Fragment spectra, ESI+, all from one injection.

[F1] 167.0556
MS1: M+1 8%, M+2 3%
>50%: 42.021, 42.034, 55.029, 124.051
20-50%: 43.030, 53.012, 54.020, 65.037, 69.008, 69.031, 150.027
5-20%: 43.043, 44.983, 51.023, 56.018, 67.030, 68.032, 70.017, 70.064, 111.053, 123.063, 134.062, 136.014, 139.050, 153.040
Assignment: Precursor loses CH5N to 136.014, HNCO to 124.051. C6H7N4O2+; most likely C6H6N4O2 as [M+H]+. No structure assigned. Retention 4.9 min. CE 20.
Ranked candidates for C6H6N4O2 [M+H]+: 7-methylxanthine, Cn1cnc2nc(O)nc(O)c21: 24%; 1-methyl-7,9-dihydropurine-6,8-dione, Cn1cnc2[nH]c(=O)[nH]c2c1=O: 6%; 4-methyl-2,5-dihydro-1H-pyrazolo[3,4-d]pyrimidine-3,6-dione, Cc1[nH]c(=O)nc2[nH][nH]c(=O)c12: 3%; none of these: 67%

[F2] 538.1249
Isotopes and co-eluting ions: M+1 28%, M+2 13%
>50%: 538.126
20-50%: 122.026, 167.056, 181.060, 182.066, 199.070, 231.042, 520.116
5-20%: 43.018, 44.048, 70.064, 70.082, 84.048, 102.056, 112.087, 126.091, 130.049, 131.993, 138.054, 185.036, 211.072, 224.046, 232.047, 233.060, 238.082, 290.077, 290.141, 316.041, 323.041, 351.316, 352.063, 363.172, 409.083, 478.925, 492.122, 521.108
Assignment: Precursor loses H2O to 520.116, C5H7NO3 to 409.083. By mass alone: 167.056 C6H7N4O2+, 138.054 C7H8NO2+, 130.049 C5H8NO3+. Tentative formulas, best first: C18H28N5O10S2+ (score 0.23, explains 79%). Retention 4.9 min. CE 20.

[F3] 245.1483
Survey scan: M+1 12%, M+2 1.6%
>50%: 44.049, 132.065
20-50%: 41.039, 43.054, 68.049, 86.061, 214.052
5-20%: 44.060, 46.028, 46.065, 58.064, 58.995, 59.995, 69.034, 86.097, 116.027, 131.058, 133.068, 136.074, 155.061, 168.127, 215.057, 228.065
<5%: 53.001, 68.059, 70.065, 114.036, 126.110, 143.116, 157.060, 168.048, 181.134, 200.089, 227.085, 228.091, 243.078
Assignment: Assigned ions: 132.065 C5H10NO3+, 68.049 C4H6N+, 44.049 C2H6N+. Ion formula probably C11H21N2O4+. Likely class: Carboxylic acids and derivatives. Retention 4.9 min. CE 20.
Ranked candidates for C11H20N2O4 [M+H]+: CC(C)CC(N)C(=O)N1CC(O)CC1C(=O)O: 13%; isoleucyl-hydroxyproline, CCC(C)C(N)C(=O)N1CC(O)CC1C(=O)O: 12%; none of these: 75%

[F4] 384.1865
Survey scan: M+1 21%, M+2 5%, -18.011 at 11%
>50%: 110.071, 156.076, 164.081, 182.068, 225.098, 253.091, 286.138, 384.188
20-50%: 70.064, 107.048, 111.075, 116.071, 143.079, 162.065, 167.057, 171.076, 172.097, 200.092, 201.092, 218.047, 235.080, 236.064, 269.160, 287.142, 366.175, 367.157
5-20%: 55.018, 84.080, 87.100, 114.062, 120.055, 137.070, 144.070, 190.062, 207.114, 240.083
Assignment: Main product ions: 225.098 C9H13N4O3+, 164.081 C8H10N3O+, 156.076 C6H10N3O2+, 110.071 C5H8N3+. Ion formula probably C16H26N5O6+. Retention 4.9 min. CE 20.

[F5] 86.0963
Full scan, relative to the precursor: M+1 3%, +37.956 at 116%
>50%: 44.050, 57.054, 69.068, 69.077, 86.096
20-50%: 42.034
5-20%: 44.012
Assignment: Precursor loses C3H6 to 44.050. Ion formula C5H12N+; adduct and structure open. This scan alone may not settle the call. Retention 4.9 min. CE 20.

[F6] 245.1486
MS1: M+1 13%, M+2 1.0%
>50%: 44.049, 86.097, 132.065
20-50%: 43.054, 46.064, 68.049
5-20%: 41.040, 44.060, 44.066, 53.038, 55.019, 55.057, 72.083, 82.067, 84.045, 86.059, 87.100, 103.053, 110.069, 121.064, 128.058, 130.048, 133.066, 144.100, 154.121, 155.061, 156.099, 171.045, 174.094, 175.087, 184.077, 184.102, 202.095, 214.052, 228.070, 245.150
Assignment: Ion formula probably C11H21N2O4+. Retention 4.9 min. CE 20.
Ranked candidates for C11H20N2O4 [M+H]+: CC(C)CC(N)C(=O)N1CC(O)CC1C(=O)O: 37%; isoleucyl-hydroxyproline, CCC(C)C(N)C(=O)N1CC(O)CC1C(=O)O: 24%; none of these: 39%

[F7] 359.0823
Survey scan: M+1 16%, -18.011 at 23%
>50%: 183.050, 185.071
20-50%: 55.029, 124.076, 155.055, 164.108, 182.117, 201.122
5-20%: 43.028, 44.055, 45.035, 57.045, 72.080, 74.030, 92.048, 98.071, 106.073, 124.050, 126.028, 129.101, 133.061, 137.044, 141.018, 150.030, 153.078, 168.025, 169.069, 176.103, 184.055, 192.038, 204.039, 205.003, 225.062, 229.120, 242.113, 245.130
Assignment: Precursor loses C6H8O6 to 183.050. By mass alone: 124.050 C5H6N3O+, 57.045 C2H5N2+, 55.029 C2H3N2+. Retention 4.9 min. CE 20.

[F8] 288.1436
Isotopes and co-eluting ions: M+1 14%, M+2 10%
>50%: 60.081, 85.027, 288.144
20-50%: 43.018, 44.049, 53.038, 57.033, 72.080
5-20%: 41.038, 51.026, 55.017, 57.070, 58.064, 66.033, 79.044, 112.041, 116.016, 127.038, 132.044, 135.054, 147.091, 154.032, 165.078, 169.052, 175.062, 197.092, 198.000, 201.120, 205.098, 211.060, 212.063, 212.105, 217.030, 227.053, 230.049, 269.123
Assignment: Ion formula C13H22NO6+; adduct and structure open. This scan alone may not settle the call. Retention 4.9 min. CE 20.

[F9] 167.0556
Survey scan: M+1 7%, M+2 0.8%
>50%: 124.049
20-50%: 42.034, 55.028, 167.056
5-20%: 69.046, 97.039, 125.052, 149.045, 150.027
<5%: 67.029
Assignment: Precursor loses HNCO to 124.049. Ion formula C6H7N4O2+; adduct and structure open. This scan alone may not settle the call. Retention 4.9 min. CE 20.

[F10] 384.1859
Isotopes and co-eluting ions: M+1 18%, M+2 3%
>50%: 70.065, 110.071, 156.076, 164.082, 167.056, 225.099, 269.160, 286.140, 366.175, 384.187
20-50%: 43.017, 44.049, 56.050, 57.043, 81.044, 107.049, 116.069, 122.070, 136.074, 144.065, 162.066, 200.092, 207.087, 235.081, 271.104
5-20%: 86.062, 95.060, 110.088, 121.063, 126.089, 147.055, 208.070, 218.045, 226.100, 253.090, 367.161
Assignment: Precursor loses H2O to 366.175. Ion formula probably C16H26N5O6+. Retention 4.9 min. CE 20.

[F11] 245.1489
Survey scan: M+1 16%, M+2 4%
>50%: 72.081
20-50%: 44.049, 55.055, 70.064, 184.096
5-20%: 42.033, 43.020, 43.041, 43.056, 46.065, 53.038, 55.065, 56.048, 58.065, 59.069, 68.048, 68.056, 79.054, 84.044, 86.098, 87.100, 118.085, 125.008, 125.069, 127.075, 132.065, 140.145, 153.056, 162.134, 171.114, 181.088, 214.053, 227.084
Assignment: Ion formula probably C11H21N2O4+. Retention 4.9 min. CE 20.

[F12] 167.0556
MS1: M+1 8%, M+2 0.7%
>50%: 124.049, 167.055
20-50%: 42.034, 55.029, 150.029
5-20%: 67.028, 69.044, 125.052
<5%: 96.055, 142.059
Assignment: Precursor loses NH3 to 150.029, HNCO to 124.049. Ion formula C6H7N4O2+; adduct and structure open. This scan alone may not settle the call. Retention 4.9 min. CE 20.

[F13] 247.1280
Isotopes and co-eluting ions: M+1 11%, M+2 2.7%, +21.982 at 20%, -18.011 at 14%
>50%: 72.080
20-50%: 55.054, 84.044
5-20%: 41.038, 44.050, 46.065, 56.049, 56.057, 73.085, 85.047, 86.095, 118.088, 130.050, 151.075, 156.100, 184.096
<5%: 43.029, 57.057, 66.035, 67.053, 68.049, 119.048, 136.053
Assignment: Main product ions: 184.096 C9H14NO3+, 84.044 C4H6NO+, 72.080 C4H10N+, 56.049 C3H6N+, 55.054 C4H7+, 41.038 C3H5+. [M+H]+ of C10H18N2O5; best candidate, uncertain: gamma-glutamylvaline, CC(C)C(NC(=O)CCC(N)C(=O)O)C(=O)O. Likely class: Carboxylic acids and derivatives. Retention 4.9 min. CE 20.
Ranked candidates for C10H18N2O5 [M+H]+: gamma-glutamylvaline, CC(C)C(NC(=O)CCC(N)C(=O)O)C(=O)O: 67%; none of these: 33%

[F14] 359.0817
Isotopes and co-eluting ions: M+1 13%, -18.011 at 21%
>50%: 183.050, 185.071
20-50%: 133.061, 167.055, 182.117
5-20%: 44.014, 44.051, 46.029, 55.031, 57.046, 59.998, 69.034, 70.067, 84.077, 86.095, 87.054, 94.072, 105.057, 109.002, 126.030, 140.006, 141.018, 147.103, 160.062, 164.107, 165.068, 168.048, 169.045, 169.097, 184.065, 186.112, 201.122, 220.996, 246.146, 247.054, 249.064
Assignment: Precursor loses C6H8O6 to 183.050. By mass alone: 87.054 C3H7N2O+, 69.034 C4H5O+. Retention 4.9 min. CE 20.

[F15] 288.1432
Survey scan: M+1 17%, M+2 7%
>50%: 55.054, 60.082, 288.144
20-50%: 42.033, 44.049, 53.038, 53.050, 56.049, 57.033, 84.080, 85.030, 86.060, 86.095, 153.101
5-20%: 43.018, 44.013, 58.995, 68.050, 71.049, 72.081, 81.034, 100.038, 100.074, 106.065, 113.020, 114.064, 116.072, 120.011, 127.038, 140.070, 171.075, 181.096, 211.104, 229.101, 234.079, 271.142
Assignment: Ion formula C13H22NO6+; adduct and structure open. This scan alone may not settle the call. Retention 4.9 min. CE 20.

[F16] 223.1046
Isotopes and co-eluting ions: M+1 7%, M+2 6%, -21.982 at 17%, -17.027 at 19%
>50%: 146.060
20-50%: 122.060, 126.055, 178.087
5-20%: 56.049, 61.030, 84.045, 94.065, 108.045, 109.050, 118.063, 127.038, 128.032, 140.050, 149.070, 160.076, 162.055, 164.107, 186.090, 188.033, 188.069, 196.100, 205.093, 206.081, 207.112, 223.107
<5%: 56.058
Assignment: By mass alone: 127.038 C6H7O3+, 94.065 C6H8N+, 56.049 C3H6N+. Tentative formulas, best first: C9H16N2NaO3+ (score 0.14, explains 42%). Retention 4.9 min. CE 20.

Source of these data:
Organism: Homo sapiens
Acquired on: Bruker TIMS tof MS
Study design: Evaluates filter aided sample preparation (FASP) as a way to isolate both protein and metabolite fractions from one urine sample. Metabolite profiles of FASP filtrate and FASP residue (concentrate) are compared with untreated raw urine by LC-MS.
Extract: FASP residue (concentrate)
Material: urine
This injection: chromatography: Reversed phase; Bruker Intensity Solo 1.8 C18-2 (2.1 × 100 mm 1.8 μm 90 Å)
Dataset: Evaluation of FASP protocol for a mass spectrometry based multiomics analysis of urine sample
